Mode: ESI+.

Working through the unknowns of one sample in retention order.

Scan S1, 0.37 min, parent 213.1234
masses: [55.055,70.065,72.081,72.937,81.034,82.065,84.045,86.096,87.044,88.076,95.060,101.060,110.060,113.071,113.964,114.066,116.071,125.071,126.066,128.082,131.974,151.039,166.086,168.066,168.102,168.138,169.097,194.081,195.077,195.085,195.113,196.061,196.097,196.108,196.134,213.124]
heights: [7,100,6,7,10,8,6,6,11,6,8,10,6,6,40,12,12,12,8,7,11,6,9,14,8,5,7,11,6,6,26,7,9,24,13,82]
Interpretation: Ion C10H17N2O3+, likely [M+H]+ of C10H16N2O3; structure open. Class: Carboxylic acids and derivatives.
Peaks:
  55.055 C4H7+
  70.065 C4H8N+
  72.081 C4H10N+
  81.034 C5H5O+
  82.065 C5H8N+
  84.045 C4H6NO+
  86.096 C5H12N+
  87.044 C4H7O2+
  88.076 C4H10NO+
  95.060 C5H7N2+
  101.060 C5H9O2+
  110.060 C6H8NO+
  113.071 C5H9N2O+
  116.071 C5H10NO2+ loss of C5H7NO
  125.071 C6H9N2O+ loss of C4H8O2
  166.086 C9H12NO2+ loss of CH5NO
  168.066 C8H10NO3+ loss of C2H7N
  168.102 C9H14NO2+ loss of CH3NO
  169.097 C8H13N2O2+ loss of C2H4O
  195.113 C10H15N2O2+ loss of H2O
  196.097 C10H14NO3+ loss of NH3
  213.124 C10H17N2O3+ (precursor)

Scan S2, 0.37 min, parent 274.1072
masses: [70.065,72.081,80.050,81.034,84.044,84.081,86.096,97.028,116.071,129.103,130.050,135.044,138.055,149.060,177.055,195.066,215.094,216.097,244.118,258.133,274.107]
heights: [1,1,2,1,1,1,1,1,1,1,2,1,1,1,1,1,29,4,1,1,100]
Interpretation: Formula candidates: C15H16NO4+ 0.80. Top candidate: [M+H]+ of C15H15NO4. If C15H16NO4+: fragments: 149.060 C9H9O2+, 130.050 C5H8NO3+, 80.050 C5H6N+.

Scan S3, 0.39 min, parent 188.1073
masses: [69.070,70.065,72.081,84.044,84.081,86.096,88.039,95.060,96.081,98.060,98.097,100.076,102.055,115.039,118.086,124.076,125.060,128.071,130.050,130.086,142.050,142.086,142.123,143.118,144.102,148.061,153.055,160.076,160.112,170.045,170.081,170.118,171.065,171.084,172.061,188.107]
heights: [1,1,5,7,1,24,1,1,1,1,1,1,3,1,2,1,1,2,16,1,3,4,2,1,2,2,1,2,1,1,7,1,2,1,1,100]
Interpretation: By mass alone: 160.112 C11H14N+, 84.044 C4H6NO+, 69.070 C5H9+.

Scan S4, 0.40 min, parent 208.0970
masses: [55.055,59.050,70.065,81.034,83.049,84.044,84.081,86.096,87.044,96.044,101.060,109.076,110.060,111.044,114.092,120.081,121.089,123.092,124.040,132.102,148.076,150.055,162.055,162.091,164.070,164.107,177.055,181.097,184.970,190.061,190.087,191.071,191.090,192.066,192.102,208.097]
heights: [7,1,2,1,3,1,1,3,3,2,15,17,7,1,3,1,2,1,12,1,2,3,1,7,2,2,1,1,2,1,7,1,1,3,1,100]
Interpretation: Ion formula C11H14NO3+; adduct and structure open.
Peaks:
  55.055 C4H7+
  59.050 C3H7O+
  70.065 C4H8N+
  81.034 C5H5O+
  83.049 C5H7O+
  84.044 C4H6NO+
  84.081 C5H10N+
  87.044 C4H7O2+
  96.044 C5H6NO+
  101.060 C5H9O2+
  110.060 C6H8NO+ loss of C5H6O2
  111.044 C6H7O2+ loss of C5H7NO
  120.081 C8H10N+ loss of C3H4O3
  124.040 C6H6NO2+ loss of C5H8O
  148.076 C9H10NO+ loss of C2H4O2
  150.055 C8H8NO2+ loss of C3H6O
  162.055 C9H8NO2+ loss of C2H6O
  162.091 C10H12NO+ loss of CH2O2
  164.070 C9H10NO2+ loss of C2H4O
  164.107 C10H14NO+ loss of CO2
  177.055 C10H9O3+ loss of CH5N
  190.087 C11H12NO2+ loss of H2O
  191.071 C11H11O3+ loss of NH3
  192.066 C10H10NO3+ loss of CH4
  208.097 C11H14NO3+ (precursor)

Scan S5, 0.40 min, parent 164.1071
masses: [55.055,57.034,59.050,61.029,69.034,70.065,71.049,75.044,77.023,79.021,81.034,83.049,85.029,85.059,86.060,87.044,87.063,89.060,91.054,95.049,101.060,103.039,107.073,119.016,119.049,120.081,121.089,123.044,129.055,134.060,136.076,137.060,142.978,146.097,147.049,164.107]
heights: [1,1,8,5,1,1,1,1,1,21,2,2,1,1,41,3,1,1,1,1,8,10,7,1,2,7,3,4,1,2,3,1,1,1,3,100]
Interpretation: Ion C10H14NO+, likely [M+H]+ of C10H13NO; structure open.
Peaks:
  59.050 C3H7O+
  81.034 C5H5O+ loss of C5H9N
  83.049 C5H7O+ loss of C5H7N
  86.060 C4H8NO+ loss of C6H6
  107.073 C7H9N+•
  119.049 C8H7O+ loss of C2H7N
  120.081 C8H10N+ loss of C2H4O
  134.060 C8H8NO+ loss of C2H6
  136.076 C8H10NO+ loss of C2H4
  164.107 C10H14NO+ (precursor)

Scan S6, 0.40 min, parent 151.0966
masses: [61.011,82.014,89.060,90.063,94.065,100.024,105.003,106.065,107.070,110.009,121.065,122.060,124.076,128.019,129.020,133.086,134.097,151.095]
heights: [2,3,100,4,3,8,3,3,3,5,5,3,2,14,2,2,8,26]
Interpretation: [M+H]+ of C6H14O4, probably Triethylene glycol, OCCOCCOCCO. Class: Organooxygen compounds.
Peaks:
  89.060 C4H9O2+ loss of C2H6O2
Possible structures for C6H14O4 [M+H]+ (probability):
  Triethylene glycol, OCCOCCOCCO (0.77)
  something else (0.23)

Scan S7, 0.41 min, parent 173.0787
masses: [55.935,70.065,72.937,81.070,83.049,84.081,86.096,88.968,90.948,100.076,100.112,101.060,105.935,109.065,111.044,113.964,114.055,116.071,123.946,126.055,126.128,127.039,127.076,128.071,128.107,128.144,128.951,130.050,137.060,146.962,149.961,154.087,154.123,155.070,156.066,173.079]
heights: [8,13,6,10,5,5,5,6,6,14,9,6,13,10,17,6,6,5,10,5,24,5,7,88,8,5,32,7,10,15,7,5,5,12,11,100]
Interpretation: Reads as inorganic or metal-containing ion. A better scan would help confirm this.

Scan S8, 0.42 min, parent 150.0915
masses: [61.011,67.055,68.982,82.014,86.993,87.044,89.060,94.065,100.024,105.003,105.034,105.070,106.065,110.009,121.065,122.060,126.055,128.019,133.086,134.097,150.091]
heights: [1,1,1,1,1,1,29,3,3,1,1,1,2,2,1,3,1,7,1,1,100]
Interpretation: Tentative composition C9H12NO+.

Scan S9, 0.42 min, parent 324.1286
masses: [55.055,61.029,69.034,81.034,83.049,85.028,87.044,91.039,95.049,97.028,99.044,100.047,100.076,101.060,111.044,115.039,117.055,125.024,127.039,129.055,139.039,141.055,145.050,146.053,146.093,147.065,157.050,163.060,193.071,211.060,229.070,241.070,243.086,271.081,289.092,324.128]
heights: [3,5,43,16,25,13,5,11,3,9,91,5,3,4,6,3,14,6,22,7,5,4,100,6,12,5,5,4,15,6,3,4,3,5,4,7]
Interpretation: Ion C12H22NO9+, likely [M+NH4]+ of C12H18O9; structure open.
Peaks:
  61.029 C2H5O2+
  69.034 C4H5O+
  81.034 C5H5O+
  83.049 C5H7O+
  85.028 C4H5O2+
  87.044 C4H7O2+
  91.039 C3H7O3+
  97.028 C5H5O2+
  99.044 C5H7O2+
  101.060 C5H9O2+
  111.044 C6H7O2+
  117.055 C5H9O3+
  125.024 C6H5O3+
  127.039 C6H7O3+
  129.055 C6H9O3+
  139.039 C7H7O3+
  145.050 C6H9O4+
  147.065 C6H11O4+
  157.050 C7H9O4+
  163.060 C6H11O5+
  193.071 C7H13O6+
  211.060 C10H11O5+
  271.081 C12H15O7+ loss of 2 H2O + NH3
  324.128 C12H22NO9+ (precursor)

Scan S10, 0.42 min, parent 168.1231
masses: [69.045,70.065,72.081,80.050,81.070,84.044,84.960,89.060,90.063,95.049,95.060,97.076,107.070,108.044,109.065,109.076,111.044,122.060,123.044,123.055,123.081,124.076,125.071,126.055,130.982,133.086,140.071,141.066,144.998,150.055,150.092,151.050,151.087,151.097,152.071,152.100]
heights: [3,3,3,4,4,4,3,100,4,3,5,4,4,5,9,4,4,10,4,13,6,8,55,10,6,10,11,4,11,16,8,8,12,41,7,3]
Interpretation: [M+NH4]+ of C6H14O4; best candidate, uncertain: Triethylene glycol, OCCOCCOCCO.
Peaks:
  89.060 C4H9O2+ loss of C2H9NO2
  107.070 C4H11O3+ loss of C2H7NO
  133.086 C6H13O3+ loss of H2O + NH3
  151.097 C6H15O4+ loss of NH3
Possible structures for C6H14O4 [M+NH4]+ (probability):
  Triethylene glycol, OCCOCCOCCO (0.69)
  something else (0.31)

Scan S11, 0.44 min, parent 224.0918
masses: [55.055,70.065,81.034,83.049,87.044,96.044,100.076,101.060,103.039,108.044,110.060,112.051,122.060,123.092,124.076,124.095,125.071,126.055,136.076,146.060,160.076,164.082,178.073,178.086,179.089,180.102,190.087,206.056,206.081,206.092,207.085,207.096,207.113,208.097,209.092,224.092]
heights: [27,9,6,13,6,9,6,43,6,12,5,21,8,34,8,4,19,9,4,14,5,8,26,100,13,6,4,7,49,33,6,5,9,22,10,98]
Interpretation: Ion C11H14NO4+, likely [M+H]+ of C11H13NO4; structure open.
Peaks:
  55.055 C4H7+
  70.065 C4H8N+
  81.034 C5H5O+
  83.049 C5H7O+
  87.044 C4H7O2+
  96.044 C5H6NO+
  100.076 C5H10NO+
  101.060 C5H9O2+
  103.039 C4H7O3+
  108.044 C6H6NO+
  110.060 C6H8NO+
  122.060 C7H8NO+
  124.076 C7H10NO+
  126.055 C6H8NO2+ loss of C5H6O2
  136.076 C8H10NO+ loss of C3H4O3
  146.060 C9H8NO+ loss of C2H6O3
  160.076 C10H10NO+ loss of CH2O2 + H2O
  178.086 C10H12NO2+ loss of CH2O2
  180.102 C10H14NO2+ loss of CO2
  206.081 C11H12NO3+ loss of H2O
  224.092 C11H14NO4+ (precursor)

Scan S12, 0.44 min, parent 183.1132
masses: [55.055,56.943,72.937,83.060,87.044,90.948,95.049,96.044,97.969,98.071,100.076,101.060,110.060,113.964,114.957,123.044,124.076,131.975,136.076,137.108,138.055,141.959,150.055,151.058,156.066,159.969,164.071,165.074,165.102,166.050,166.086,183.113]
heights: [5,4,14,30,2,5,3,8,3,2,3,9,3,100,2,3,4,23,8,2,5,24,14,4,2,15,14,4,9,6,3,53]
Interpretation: Tentative composition C9H15N2O2+. This ion alone may not settle the call. Some main peaks are unassigned, so the spectrum may be mixed.

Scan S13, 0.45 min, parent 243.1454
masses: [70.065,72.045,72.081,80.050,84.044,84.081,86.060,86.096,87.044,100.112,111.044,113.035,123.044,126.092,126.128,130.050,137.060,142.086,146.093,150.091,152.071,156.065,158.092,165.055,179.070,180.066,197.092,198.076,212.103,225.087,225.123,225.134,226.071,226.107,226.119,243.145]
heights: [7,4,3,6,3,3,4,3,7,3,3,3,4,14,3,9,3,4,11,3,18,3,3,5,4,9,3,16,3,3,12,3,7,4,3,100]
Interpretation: Ion C10H19N4O3+, likely [M+H]+ of C10H18N4O3; structure open. A better scan would help confirm this.
Peaks:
  70.065 C4H8N+
  72.045 C3H6NO+
  72.081 C4H10N+
  80.050 C5H6N+
  84.044 C4H6NO+
  84.081 C5H10N+
  86.060 C4H8NO+
  86.096 C5H12N+
  87.044 C4H7O2+
  100.112 C6H14N+
  111.044 C6H7O2+
  113.035 C4H5N2O2+
  123.044 C7H7O2+
  126.092 C7H12NO+
  126.128 C8H16N+
  130.050 C5H8NO3+
  137.060 C8H9O2+
  142.086 C7H12NO2+
  146.093 C5H12N3O2+ loss of C5H7NO
  150.091 C9H12NO+ loss of CH7N3O2
  152.071 C8H10NO2+ loss of C2H9N3O
  156.065 C7H10NO3+ loss of C3H9N3
  158.092 C6H12N3O2+ loss of C4H7NO
  197.092 C9H13N2O3+ loss of CH6N2
  212.103 C9H14N3O3+ loss of CH5N
  225.134 C10H17N4O2+ loss of H2O
  226.119 C10H16N3O3+ loss of NH3
  243.145 C10H19N4O3+ (precursor)

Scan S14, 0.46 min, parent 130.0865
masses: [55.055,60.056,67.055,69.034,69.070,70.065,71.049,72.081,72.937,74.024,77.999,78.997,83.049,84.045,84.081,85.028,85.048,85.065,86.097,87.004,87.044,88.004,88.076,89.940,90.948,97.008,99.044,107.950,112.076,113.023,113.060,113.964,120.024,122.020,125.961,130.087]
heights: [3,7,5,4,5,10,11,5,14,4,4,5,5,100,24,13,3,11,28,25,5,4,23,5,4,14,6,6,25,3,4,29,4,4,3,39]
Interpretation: Ion C6H12NO2+, likely [M+H]+ of C6H11NO2; structure open.
Peaks:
  67.055 C5H7+ loss of CH5NO2
  69.070 C5H9+ loss of CH3NO2
  70.065 C4H8N+ loss of C2H4O2
  71.049 C4H7O+ loss of C2H5NO
  72.081 C4H10N+ loss of C2H2O2
  74.024 C2H4NO2+ loss of C4H8
  83.049 C5H7O+ loss of CH5NO
  84.045 C4H6NO+ loss of C2H6O
  84.081 C5H10N+ loss of CH2O2
  85.028 C4H5O2+ loss of C2H7N
  85.065 C5H9O+ loss of CH3NO
  86.097 C5H12N+ loss of CO2
  87.044 C4H7O2+ loss of C2H5N
  88.076 C4H10NO+ loss of C2H2O
  99.044 C5H7O2+ loss of CH5N
  112.076 C6H10NO+ loss of H2O
  130.087 C6H12NO2+ (precursor)

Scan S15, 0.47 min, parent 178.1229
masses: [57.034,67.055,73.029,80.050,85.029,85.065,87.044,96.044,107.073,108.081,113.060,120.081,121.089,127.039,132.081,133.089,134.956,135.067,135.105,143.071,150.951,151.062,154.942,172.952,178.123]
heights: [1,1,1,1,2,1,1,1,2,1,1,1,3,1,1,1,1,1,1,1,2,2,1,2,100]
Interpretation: Ion C11H16NO+, likely [M+H]+ of C11H15NO; structure open.
Peaks:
  57.034 C3H5O+
  67.055 C5H7+
  80.050 C5H6N+ loss of C6H10O
  85.065 C5H9O+ loss of C6H7N
  96.044 C5H6NO+ loss of C6H10
  107.073 C7H9N+•
  108.081 C7H10N+ loss of C4H6O
  120.081 C8H10N+ loss of C3H6O
  121.089 C8H11N+•
  132.081 C9H10N+ loss of C2H6O
  133.089 C9H11N+•
  135.105 C9H13N+•
  178.123 C11H16NO+ (precursor)
Possible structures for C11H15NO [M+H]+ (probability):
  1-(3-ethyl-6,7-dihydro-5H-pyrrolizin-1-yl)ethanone, CCc1cc(C(C)=O)c2n1CCC2 (0.06)
  N-(2-ethyl-6-methylphenyl)acetamide, CCc1cccc(C)c1NC(C)=O (0.04)
  CCC(=O)c1cc(C)c2n1CCC2 (0.04)
  something else (0.86)

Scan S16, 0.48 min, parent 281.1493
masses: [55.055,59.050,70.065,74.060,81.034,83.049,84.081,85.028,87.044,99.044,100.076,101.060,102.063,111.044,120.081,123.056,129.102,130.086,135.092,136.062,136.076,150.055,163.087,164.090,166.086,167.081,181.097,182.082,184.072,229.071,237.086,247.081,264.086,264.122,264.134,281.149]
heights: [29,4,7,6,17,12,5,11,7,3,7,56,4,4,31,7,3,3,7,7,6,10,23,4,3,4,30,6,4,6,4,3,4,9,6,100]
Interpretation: Ion C14H21N2O4+, likely [M+H]+ of C14H20N2O4; structure open. A better scan would help confirm this.
Peaks:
  55.055 C4H7+
  59.050 C3H7O+
  70.065 C4H8N+
  74.060 C3H8NO+
  81.034 C5H5O+
  83.049 C5H7O+
  84.081 C5H10N+
  85.028 C4H5O2+
  87.044 C4H7O2+
  99.044 C5H7O2+
  100.076 C5H10NO+
  101.060 C5H9O2+
  111.044 C6H7O2+
  120.081 C8H10N+
  123.056 C6H7N2O+
  129.102 C6H13N2O+
  130.086 C6H12NO2+
  135.092 C8H11N2+
  136.076 C8H10NO+
  150.055 C8H8NO2+
  163.087 C9H11N2O+
  166.086 C9H12NO2+
  167.081 C8H11N2O2+
  181.097 C9H13N2O2+
  182.082 C9H12NO3+ loss of C5H9NO
  237.086 C11H13N2O4+ loss of C3H8
  264.122 C14H18NO4+ loss of NH3
  281.149 C14H21N2O4+ (precursor)
Possible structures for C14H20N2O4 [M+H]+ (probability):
  Val-Tyr, CC(C)C(N)C(=O)NC(Cc1ccc(O)cc1)C(=O)O (0.16)
  Tyrosyl-Valine, CC(C)C(NC(=O)C(N)Cc1ccc(O)cc1)C(=O)O (0.08)
  something else (0.76)
